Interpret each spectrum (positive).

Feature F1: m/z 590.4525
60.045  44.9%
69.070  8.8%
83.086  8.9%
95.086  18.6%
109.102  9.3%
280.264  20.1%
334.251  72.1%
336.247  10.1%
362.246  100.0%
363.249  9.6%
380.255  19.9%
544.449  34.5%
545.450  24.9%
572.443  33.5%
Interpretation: Losses from the precursor: H2O to 572.443, CH2O2 to 544.449. Small ions: 109.102 C8H13+, 95.086 C7H11+, 83.086 C6H11+, 69.070 C5H9+, 60.045 C2H6NO+. Ranked ion formulas (unconfirmed): C34H60N3O5+ (score 0.48, explains 87%). It comes off at 8.5 min.

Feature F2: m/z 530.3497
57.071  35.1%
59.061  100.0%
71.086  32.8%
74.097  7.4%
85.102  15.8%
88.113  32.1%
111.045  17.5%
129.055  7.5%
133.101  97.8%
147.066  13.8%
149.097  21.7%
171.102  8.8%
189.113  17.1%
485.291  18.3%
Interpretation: Small ions: 149.097 C10H13O+, 133.101 C10H13+, 129.055 C6H9O3+, 111.045 C6H7O2+, 88.113 C5H14N+, 85.102 C6H13+, 74.097 C4H12N+, 71.086 C5H11+, 59.061 C2H7N2+, 57.071 C4H9+. It comes off at 3.3 min.

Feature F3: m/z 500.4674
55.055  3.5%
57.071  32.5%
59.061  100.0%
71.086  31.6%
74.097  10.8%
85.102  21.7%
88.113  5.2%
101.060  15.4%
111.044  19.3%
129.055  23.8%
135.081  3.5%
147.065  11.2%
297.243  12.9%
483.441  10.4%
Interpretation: C30H62NO4+; most likely C30H58O4 as [M+NH4]+. No structure assigned. It comes off at 3.3 min.
Fragment ions: 57.071 C4H9+ | 71.086 C5H11+ | 85.102 C6H13+ | 101.060 C5H9O2+ | 111.044 C6H7O2+ | 129.055 C6H9O3+ | 147.065 C6H11O4+ | 483.441 C30H59O4+ loss of NH3
Candidates for C30H58O4 [M+NH4]+, with the chance of each: bis(10-methylundecyl) hexanedioate, CC(C)CCCCCCCCCOC(=O)CCCCC(=O)OCCCCCCCCCC(C)C (26%) | didodecyl hexanedioate, CCCCCCCCCCCCOC(=O)CCCCC(=O)OCCCCCCCCCCCC (10%) | bis(2-butyloctyl) hexanedioate, CCCCCCC(CCCC)COC(=O)CCCCC(=O)OCC(CCCC)CCCCCC (4%) | bis(2-ethyldecyl) hexanedioate, CCCCCCCCC(CC)COC(=O)CCCCC(=O)OCC(CC)CCCCCCCC (3%) | none of these (57%)

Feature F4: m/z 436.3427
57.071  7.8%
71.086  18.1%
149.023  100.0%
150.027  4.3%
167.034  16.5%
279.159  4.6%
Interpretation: C26H46NO4+; most likely C26H42O4 as [M+NH4]+. No structure assigned. It comes off at 3.4 min.
Fragment ions: 57.071 C4H9+ | 71.086 C5H11+ | 149.023 C8H5O3+ | 167.034 C8H7O4+ | 279.159 C16H23O4+
Candidates for C26H42O4 [M+NH4]+, with the chance of each: Dinonyl phthalate, CCCCCCCCCOC(=O)c1ccccc1C(=O)OCCCCCCCCC (11%) | Octyl decyl phthalate, CCCCCCCCCCOC(=O)c1ccccc1C(=O)OCCCCCCCC (5%) | 1-O-heptyl 2-O-undecyl benzene-1,2-dicarboxylate, CCCCCCCCCCCOC(=O)c1ccccc1C(=O)OCCCCCCC (4%) | bis(2-ethylheptyl) benzene-1,2-dicarboxylate, CCCCCC(CC)COC(=O)c1ccccc1C(=O)OCC(CC)CCCCC (3%) | none of these (77%)

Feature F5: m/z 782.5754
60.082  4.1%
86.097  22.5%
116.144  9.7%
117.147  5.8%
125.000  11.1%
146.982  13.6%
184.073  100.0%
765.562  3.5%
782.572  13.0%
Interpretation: Small ions: 116.144 C7H18N+, 86.097 C5H12N+. It comes off at 9.2 min.

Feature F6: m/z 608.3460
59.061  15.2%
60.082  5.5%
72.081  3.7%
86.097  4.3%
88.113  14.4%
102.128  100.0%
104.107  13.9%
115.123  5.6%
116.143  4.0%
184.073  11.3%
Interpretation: Small ions: 115.123 C6H15N2+, 104.107 C5H14NO+, 102.128 C6H16N+, 88.113 C5H14N+, 60.082 C3H10N+, 59.061 C2H7N2+. It comes off at 1.0 min.

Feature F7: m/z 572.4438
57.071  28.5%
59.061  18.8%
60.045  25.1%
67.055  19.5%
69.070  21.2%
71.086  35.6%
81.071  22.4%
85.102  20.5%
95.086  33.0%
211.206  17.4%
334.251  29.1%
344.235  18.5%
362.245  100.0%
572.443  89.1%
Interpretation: Small ions: 95.086 C7H11+, 85.102 C6H13+, 81.071 C6H9+, 71.086 C5H11+, 69.070 C5H9+, 67.055 C5H7+, 60.045 C2H6NO+, 59.061 C2H7N2+, 57.071 C4H9+. It comes off at 7.8 min.

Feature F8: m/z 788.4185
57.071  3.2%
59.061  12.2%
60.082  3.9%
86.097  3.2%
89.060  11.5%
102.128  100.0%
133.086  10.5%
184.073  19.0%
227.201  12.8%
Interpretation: Small ions: 102.128 C6H16N+, 89.060 C4H9O2+, 59.061 C2H7N2+. It comes off at 2.8 min.

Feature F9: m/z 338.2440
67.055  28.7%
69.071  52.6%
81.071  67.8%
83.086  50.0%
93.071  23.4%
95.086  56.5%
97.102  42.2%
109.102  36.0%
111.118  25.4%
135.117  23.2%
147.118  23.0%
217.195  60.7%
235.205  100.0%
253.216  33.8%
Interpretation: Small ions: 147.118 C11H15+, 135.117 C10H15+, 111.118 C8H15+, 109.102 C8H13+, 97.102 C7H13+, 95.086 C7H11+, 93.071 C7H9+, 83.086 C6H11+, 81.071 C6H9+, 69.071 C5H9+, 67.055 C5H7+. Ranked ion formulas (unconfirmed): C18H32N3O3+ (score 0.21, explains 100%). It comes off at 1.7 min.

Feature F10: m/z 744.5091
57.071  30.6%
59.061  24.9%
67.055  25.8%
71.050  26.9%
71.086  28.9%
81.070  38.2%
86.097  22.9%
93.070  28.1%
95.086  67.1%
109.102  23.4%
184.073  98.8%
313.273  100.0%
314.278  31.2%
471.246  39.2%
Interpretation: Small ions: 109.102 C8H13+, 95.086 C7H11+, 93.070 C7H9+, 86.097 C5H12N+, 81.070 C6H9+, 71.086 C5H11+, 71.050 C4H7O+, 67.055 C5H7+, 59.061 C2H7N2+, 57.071 C4H9+. It comes off at 7.7 min.

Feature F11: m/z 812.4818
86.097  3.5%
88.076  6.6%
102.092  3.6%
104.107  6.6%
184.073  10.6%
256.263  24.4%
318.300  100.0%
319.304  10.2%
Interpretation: Small ions: 104.107 C5H14NO+, 88.076 C4H10NO+. It comes off at 0.9 min.

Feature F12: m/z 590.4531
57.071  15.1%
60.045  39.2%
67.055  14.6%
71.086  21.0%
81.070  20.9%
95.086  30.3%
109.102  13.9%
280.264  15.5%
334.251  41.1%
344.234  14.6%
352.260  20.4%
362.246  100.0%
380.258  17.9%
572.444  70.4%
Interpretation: Losses from the precursor: H2O to 572.444. Ranked ion formulas (unconfirmed): C32H65NO6P+ (score 0.87, explains 93%); C34H60N3O5+ (score 0.13, explains 96%). If right, neutral C32H64NO6P, [M+H]+. If C32H65NO6P+: peaks explained: 572.444 C32H63NO5P+, 380.258 C18H39NO5P+, 362.246 C18H37NO4P+, 344.234 C18H35NO3P+, 334.251 C17H37NO3P+, 280.264 C18H34NO+, 109.102 C8H13+, 95.086 C7H11+, 81.070 C6H9+, 71.086 C5H11+, 67.055 C5H7+, 60.045 C2H6NO+, 57.071 C4H9+. It comes off at 7.7 min.

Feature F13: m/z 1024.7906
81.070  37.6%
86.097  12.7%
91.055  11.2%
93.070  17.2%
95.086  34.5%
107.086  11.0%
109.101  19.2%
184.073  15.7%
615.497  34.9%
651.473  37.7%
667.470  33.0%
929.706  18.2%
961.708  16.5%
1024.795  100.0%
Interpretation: Small ions: 109.101 C8H13+, 107.086 C8H11+, 95.086 C7H11+, 93.070 C7H9+, 91.055 C7H7+, 86.097 C5H12N+, 81.070 C6H9+. Often a marker: 91.055 (benzyl or tropylium); isomers are possible. It comes off at 10.5 min.

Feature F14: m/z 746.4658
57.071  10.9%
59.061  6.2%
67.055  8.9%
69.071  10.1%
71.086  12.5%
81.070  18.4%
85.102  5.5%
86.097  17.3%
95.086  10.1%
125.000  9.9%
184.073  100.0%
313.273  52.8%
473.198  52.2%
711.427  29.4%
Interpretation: Small ions: 95.086 C7H11+, 86.097 C5H12N+, 85.102 C6H13+, 81.070 C6H9+, 71.086 C5H11+, 69.071 C5H9+, 67.055 C5H7+, 59.061 C2H7N2+, 57.071 C4H9+. It comes off at 8.9 min.

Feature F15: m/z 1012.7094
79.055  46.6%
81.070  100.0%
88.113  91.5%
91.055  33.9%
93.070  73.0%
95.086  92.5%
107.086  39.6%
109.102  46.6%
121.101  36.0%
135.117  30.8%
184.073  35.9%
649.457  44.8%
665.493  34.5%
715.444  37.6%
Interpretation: Small ions: 135.117 C10H15+, 121.101 C9H13+, 109.102 C8H13+, 107.086 C8H11+, 95.086 C7H11+, 93.070 C7H9+, 91.055 C7H7+, 88.113 C5H14N+, 81.070 C6H9+, 79.055 C6H7+. Often a marker: 91.055 (benzyl or tropylium); isomers are possible. It comes off at 11.0 min.

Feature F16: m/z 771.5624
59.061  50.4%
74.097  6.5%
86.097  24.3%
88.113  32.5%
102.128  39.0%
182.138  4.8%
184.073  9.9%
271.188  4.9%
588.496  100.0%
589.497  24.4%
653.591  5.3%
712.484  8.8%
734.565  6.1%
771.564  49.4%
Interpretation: Small ions: 102.128 C6H16N+, 88.113 C5H14N+, 86.097 C5H12N+, 74.097 C4H12N+, 59.061 C2H7N2+. It comes off at 2.7 min.

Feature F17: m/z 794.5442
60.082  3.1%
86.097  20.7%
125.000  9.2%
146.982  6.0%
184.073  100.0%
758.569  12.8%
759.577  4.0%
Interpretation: Tentative composition C43H82KNO7P+. It comes off at 7.5 min.
Fragment ions: 86.097 C5H12N+

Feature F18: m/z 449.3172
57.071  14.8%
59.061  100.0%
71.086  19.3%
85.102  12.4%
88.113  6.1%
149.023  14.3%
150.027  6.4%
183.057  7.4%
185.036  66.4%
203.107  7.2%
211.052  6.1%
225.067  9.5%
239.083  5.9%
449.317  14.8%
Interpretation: Tentative composition C28H46ClO2+. It comes off at 5.2 min.

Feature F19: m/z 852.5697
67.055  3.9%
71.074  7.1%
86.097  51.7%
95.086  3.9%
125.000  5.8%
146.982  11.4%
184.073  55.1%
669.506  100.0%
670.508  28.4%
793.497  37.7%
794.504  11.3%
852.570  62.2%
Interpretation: C45H84NNaO10P+; most likely C45H84NO10P as [M+Na]+. No structure assigned. It comes off at 4.5 min.
Fragment ions: 86.097 C5H12N+ | 146.982 C2H5NaO4P+ | 793.497 C42H75NaO10P+ loss of C3H9N | 852.570 C45H84NNaO10P+ (precursor)

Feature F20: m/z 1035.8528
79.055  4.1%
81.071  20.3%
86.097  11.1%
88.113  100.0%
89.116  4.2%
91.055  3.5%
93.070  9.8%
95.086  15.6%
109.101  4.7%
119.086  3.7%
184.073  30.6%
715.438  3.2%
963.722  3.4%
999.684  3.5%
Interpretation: Small ions: 95.086 C7H11+, 93.070 C7H9+, 88.113 C5H14N+, 86.097 C5H12N+, 81.071 C6H9+. It comes off at 10.7 min.

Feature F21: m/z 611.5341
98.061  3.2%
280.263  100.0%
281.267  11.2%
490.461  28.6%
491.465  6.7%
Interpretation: Ranked ion formulas (unconfirmed): C36H71N2O5+ (score 0.79, explains 83%). If right, neutral C36H70N2O5, [M+H]+. If C36H71N2O5+: peaks explained: 490.461 C32H60NO2+, 280.263 C18H34NO+. It comes off at 7.6 min.

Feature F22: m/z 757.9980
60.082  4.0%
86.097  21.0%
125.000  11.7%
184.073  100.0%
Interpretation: Small ions: 86.097 C5H12N+. Ranked ion formulas (unconfirmed): C28H18NNaO21P+ (score 0.09, explains 100%). It comes off at 7.4 min.

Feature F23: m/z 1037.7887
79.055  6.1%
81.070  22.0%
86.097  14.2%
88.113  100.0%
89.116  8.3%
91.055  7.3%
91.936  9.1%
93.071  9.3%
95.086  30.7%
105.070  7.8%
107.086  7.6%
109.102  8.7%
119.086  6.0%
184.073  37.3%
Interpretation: Small ions: 119.086 C9H11+, 109.102 C8H13+, 107.086 C8H11+, 105.070 C8H9+, 95.086 C7H11+, 93.071 C7H9+, 91.055 C7H7+, 88.113 C5H14N+, 86.097 C5H12N+, 81.070 C6H9+, 79.055 C6H7+. It comes off at 10.6 min.

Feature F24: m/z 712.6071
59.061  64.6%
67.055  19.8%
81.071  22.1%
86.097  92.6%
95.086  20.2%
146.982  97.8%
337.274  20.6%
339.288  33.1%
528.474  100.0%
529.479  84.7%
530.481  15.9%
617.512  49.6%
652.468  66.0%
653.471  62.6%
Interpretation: Small ions: 95.086 C7H11+, 86.097 C5H12N+, 81.071 C6H9+, 67.055 C5H7+, 59.061 C2H7N2+. It comes off at 6.1 min.

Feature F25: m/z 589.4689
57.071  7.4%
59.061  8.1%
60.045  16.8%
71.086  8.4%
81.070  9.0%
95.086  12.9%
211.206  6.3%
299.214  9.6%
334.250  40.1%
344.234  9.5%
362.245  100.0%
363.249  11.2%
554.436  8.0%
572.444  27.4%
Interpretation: Losses from the precursor: NH3 to 572.444. Small ions: 95.086 C7H11+, 81.070 C6H9+, 71.086 C5H11+, 60.045 C2H6NO+, 59.061 C2H7N2+, 57.071 C4H9+. Ranked ion formulas (unconfirmed): C34H61N4O4+ (score 0.44, explains 83%). It comes off at 9.6 min.

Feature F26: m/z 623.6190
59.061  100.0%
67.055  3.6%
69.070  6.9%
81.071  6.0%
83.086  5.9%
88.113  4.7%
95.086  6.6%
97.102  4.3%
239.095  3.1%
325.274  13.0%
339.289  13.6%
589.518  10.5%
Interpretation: Small ions: 95.086 C7H11+, 83.086 C6H11+, 81.071 C6H9+, 69.070 C5H9+, 59.061 C2H7N2+. It comes off at 10.8 min.

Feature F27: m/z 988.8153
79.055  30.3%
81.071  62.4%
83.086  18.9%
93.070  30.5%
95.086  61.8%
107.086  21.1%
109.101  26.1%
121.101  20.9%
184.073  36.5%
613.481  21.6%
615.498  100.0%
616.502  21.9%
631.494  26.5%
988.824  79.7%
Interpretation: Small ions: 121.101 C9H13+, 109.101 C8H13+, 107.086 C8H11+, 95.086 C7H11+, 93.070 C7H9+, 83.086 C6H11+, 81.071 C6H9+, 79.055 C6H7+. It comes off at 10.7 min.

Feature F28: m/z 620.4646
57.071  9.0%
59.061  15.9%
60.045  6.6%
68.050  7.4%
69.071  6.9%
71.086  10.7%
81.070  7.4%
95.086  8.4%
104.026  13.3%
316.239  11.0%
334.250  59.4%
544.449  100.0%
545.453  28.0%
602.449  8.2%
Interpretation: Small ions: 95.086 C7H11+, 81.070 C6H9+, 71.086 C5H11+, 69.071 C5H9+, 68.050 C4H6N+, 60.045 C2H6NO+, 59.061 C2H7N2+, 57.071 C4H9+. It comes off at 6.5 min.

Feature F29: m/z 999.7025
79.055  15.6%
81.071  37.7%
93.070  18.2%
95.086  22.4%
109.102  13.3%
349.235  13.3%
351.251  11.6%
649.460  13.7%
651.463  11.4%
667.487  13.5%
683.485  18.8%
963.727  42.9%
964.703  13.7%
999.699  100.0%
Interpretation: Losses from the precursor: HCl to 963.727. Small ions: 109.102 C8H13+, 95.086 C7H11+, 93.070 C7H9+, 81.071 C6H9+, 79.055 C6H7+. It comes off at 9.9 min.

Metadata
Source: Homo sapiens
Extract: chloroform/methanol (2:1)
Material: plasma
Project: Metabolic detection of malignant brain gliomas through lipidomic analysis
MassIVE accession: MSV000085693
